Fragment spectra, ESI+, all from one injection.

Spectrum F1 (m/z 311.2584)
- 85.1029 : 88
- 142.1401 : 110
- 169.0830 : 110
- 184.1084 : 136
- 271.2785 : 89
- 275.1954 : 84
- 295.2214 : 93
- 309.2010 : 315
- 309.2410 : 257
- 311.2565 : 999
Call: Ion formula C19H35O3+; adduct and structure open. This scan alone may not settle the call. Eluted at 405 s.

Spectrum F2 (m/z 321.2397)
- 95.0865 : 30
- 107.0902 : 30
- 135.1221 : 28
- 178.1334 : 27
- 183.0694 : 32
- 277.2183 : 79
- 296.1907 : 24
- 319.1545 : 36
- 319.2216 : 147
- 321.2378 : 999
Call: By mass alone: 95.0865 C7H11+. Eluted at 391 s.

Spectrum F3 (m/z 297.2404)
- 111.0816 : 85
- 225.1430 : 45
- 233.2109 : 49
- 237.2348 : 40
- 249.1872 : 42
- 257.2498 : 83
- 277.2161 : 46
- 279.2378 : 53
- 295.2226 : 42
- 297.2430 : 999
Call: Ion formula C18H33O3+; adduct and structure open. This scan alone may not settle the call. Eluted at 402 s.

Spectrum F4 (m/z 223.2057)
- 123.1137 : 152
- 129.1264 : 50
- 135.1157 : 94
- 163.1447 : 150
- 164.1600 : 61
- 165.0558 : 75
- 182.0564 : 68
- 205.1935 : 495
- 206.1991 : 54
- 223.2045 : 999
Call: Likely formula C15H26O ([M+H]+, ion C15H27O+). Eluted at 413 s.
Candidates for C15H26O [M+H]+, with the chance of each: Guaiol(-), CC1CCC(C(C)(C)O)CC2=C1CCC2C, p=0.22; CC1=CCC2(C)CCC(O)C(C)(C)C2CC1, p=0.04; Pogostol, C=C(C)C1CCC(C)(O)C2CCC(C)C2C1, p=0.04; none of these, p=0.70
Fragment ions: 223.2045: C15H27O+ precursor; 205.1935: C15H25+ (H2O lost); 135.1157: C10H15+ (C5H12O lost); 129.1264: C8H17O+ (C7H10 lost)

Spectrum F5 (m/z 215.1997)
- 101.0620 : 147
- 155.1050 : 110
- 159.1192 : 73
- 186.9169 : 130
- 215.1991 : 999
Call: Tentative composition C13H27O2+. Eluted at 402 s.

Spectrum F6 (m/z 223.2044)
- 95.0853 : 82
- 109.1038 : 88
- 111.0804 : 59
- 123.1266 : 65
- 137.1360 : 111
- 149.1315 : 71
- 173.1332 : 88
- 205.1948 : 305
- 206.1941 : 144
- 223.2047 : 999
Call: Likely formula C15H26O ([M+H]+, ion C15H27O+). Eluted at 412 s.

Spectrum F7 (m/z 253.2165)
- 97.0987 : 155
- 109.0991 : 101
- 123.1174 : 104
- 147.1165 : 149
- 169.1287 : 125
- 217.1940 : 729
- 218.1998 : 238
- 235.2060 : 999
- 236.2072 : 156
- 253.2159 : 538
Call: Likely formula C16H28O2 ([M+H]+, ion C16H29O2+). This scan alone may not settle the call. Eluted at 408 s.
Fragment ions: 253.2159: C16H29O2+ precursor; 235.2060: C16H27O+ (H2O lost); 217.1940: C16H25+ (2 H2O lost); 123.1174: C9H15+

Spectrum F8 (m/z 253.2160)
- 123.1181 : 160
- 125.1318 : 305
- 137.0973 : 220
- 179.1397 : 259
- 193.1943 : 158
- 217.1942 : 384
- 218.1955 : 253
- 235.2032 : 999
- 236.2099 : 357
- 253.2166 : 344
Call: Ion formula C16H29O2+; adduct and structure open. This scan alone may not settle the call. Eluted at 405 s.

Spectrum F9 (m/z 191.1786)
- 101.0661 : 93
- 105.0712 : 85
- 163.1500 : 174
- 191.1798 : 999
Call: Ion formula C14H23+; adduct and structure open. This scan alone may not settle the call. Eluted at 396 s.

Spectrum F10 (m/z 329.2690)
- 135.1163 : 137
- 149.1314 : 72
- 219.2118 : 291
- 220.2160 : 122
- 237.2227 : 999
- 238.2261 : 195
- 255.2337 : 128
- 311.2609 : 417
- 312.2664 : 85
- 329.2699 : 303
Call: Likely the lipid MG 16:1 (C19H36O4, [M+H]+). Eluted at 404 s.
Fragment ions: 329.2699: C19H37O4+ precursor; 237.2227: C16H29O+ (C3H8O3 lost); 219.2118: C16H27+; 149.1314: C11H17+; 135.1163: C10H15+

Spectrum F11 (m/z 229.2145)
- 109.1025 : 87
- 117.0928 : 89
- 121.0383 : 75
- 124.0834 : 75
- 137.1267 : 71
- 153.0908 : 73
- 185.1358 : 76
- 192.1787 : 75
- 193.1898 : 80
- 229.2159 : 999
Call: Ion formula C14H29O2+; adduct and structure open. This scan alone may not settle the call. Eluted at 412 s.

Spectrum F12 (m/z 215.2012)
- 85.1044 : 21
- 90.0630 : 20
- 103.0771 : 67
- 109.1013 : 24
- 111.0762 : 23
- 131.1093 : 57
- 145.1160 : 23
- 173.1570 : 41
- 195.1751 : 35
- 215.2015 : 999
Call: Likely formula C13H26O2 ([M+H]+, ion C13H27O2+). Eluted at 400 s.

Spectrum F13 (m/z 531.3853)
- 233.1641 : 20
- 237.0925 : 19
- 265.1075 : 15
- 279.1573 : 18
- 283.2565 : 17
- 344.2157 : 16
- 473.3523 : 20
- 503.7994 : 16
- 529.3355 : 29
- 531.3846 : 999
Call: Tentative composition C27H56NaO8+. This ion alone may not settle the call. Eluted at 401 s.

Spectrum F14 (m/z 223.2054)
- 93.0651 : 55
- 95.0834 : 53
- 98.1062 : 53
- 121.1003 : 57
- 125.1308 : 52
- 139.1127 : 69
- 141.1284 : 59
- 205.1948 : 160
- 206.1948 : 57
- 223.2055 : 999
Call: Likely formula C15H26O ([M+H]+, ion C15H27O+). Eluted at 410 s.

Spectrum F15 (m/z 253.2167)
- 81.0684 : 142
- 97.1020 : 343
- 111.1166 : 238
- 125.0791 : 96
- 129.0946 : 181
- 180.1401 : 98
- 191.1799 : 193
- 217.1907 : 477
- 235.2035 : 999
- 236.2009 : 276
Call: Likely formula C16H28O2 ([M+H]+, ion C16H29O2+). Eluted at 409 s.
Fragment ions: 235.2035: C16H27O+ (H2O lost); 191.1799: C14H23+ (C2H6O2 lost); 111.1166: C8H15+; 97.1020: C7H13+

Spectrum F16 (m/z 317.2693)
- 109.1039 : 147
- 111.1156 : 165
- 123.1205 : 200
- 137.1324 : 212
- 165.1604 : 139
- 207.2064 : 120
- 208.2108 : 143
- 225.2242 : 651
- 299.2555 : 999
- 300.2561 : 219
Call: Ion formula C18H37O4+; adduct and structure open. This scan alone may not settle the call. Some main peaks are unassigned, so the spectrum may be mixed. Eluted at 408 s.

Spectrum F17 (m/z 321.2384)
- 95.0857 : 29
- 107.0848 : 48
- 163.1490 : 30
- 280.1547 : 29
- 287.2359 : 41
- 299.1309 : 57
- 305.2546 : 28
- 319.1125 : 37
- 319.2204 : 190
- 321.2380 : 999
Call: Tentative composition C18H34NaO3+. This scan alone may not settle the call. Eluted at 395 s.

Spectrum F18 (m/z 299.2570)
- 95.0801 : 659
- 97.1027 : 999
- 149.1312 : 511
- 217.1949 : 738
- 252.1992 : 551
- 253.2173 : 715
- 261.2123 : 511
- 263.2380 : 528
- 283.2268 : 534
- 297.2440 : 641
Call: No confident match or formula. Eluted at 398 s.

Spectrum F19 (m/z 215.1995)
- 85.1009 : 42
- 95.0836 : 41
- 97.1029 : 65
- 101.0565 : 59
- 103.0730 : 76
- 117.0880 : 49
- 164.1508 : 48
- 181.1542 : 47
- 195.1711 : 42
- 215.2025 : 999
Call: By mass alone: 85.1009 C6H13+. Eluted at 395 s.

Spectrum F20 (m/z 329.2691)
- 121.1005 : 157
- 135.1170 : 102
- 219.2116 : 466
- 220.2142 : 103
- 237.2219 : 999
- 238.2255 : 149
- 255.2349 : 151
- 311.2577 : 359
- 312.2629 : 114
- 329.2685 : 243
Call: Likely the lipid MG 16:1 (C19H36O4, [M+H]+). Eluted at 407 s.
Fragment ions: 329.2685: C19H37O4+ precursor; 311.2577: C19H35O3+ (H2O lost); 237.2219: C16H29O+ (C3H8O3 lost); 219.2116: C16H27+; 135.1170: C10H15+; 121.1005: C9H13+

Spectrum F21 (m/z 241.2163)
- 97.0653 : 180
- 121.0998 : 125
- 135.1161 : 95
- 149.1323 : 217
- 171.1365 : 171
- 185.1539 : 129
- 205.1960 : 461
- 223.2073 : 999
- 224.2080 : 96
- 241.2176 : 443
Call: Likely formula C15H28O2 ([M+H]+, ion C15H29O2+). Eluted at 409 s.

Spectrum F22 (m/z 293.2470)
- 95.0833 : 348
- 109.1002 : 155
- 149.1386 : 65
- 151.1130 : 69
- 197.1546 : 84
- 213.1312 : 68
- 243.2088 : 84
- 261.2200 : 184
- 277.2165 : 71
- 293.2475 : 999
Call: Ion formula C19H33O2+; adduct and structure open. Eluted at 410 s.

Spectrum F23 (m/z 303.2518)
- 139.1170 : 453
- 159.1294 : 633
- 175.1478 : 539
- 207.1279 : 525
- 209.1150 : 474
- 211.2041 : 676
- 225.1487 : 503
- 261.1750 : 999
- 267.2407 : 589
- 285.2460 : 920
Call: Tentative composition C17H35O4+. Some main peaks are unassigned, so the spectrum may be mixed. Eluted at 395 s.

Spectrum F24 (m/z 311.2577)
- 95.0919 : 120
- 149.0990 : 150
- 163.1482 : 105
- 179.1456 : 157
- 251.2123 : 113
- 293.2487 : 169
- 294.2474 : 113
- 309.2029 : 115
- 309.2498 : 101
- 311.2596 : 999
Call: Ion formula C19H35O3+; adduct and structure open. Eluted at 404 s.

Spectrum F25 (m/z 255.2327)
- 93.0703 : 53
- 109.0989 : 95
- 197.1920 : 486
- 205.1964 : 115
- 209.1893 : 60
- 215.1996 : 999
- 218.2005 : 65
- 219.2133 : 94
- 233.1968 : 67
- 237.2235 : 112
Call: Likely formula C16H30O2 ([M+H]+, ion C16H31O2+). This scan alone may not settle the call. Eluted at 401 s.
Fragment ions: 215.1996: C13H27O2+ (C3H4 lost); 209.1893: C14H25O+ (C2H6O lost); 205.1964: C15H25+ (CH6O2 lost); 93.0703: C7H9+

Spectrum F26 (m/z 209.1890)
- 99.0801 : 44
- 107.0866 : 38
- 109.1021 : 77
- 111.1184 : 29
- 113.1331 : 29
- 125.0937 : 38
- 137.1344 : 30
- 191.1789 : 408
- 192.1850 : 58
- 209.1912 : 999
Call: Ion formula C14H25O+; adduct and structure open. This scan alone may not settle the call. Eluted at 396 s.
Fragment ions: 209.1912: C14H25O+ precursor; 191.1789: C14H23+ (H2O lost); 113.1331: C8H17+ (C6H8O lost); 109.1021: C8H13+; 107.0866: C8H11+; 99.0801: C6H11O+

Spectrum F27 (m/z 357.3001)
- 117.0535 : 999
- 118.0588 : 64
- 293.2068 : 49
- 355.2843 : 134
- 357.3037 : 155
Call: Tentative composition C21H41O4+. Eluted at 410 s.
Fragment ions: 117.0535: C5H9O3+

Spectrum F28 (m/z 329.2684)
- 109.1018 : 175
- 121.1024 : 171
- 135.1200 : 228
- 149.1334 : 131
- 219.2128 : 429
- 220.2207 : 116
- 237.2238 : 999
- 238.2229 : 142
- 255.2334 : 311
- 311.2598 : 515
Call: Ion formula C19H37O4+; adduct and structure open. Eluted at 402 s.

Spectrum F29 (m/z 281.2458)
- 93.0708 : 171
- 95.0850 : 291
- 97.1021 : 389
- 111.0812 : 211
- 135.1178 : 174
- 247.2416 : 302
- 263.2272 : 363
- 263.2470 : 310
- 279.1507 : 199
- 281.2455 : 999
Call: Tentative composition C18H33O2+. Eluted at 391 s.

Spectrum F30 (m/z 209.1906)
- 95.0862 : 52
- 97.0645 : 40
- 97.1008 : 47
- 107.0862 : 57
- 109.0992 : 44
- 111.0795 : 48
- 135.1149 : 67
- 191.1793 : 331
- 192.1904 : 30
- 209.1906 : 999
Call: Ion formula C14H25O+; adduct and structure open. This scan alone may not settle the call. Eluted at 392 s.
Fragment ions: 209.1906: C14H25O+ precursor; 191.1793: C14H23+ (H2O lost); 111.0795: C7H11O+ (C7H14 lost); 107.0862: C8H11+; 97.1008: C7H13+; 97.0645: C6H9O+; 95.0862: C7H11+

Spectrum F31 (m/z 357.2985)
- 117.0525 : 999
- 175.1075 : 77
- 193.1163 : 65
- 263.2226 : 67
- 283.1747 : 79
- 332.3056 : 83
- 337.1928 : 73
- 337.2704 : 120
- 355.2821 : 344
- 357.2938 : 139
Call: Tentative composition C21H41O4+. Some main peaks are unassigned, so the spectrum may be mixed. Eluted at 412 s.

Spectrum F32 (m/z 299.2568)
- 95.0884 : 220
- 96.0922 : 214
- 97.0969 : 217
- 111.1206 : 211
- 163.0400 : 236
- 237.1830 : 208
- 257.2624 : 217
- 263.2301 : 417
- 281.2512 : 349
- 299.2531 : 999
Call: Unassigned. Eluted at 396 s.

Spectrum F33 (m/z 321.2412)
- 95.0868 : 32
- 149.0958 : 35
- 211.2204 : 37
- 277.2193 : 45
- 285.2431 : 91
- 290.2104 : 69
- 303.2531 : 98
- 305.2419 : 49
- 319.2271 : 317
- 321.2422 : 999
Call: Tentative composition C20H33O3+. This scan alone may not settle the call. Eluted at 392 s.

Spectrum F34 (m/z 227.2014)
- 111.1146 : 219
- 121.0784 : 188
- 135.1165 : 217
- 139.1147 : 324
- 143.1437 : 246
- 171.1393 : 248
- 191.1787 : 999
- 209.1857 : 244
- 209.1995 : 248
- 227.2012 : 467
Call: Likely formula C14H26O2 ([M+H]+, ion C14H27O2+). Eluted at 390 s.

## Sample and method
Organism or sample type: Homo sapiens
Acquired on: maXis
Preparation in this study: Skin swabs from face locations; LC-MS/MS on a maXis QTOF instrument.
Run details: material: facial skin swab; treatment: Colgate facial cleanser; time: day 14, 24 hours after use
Data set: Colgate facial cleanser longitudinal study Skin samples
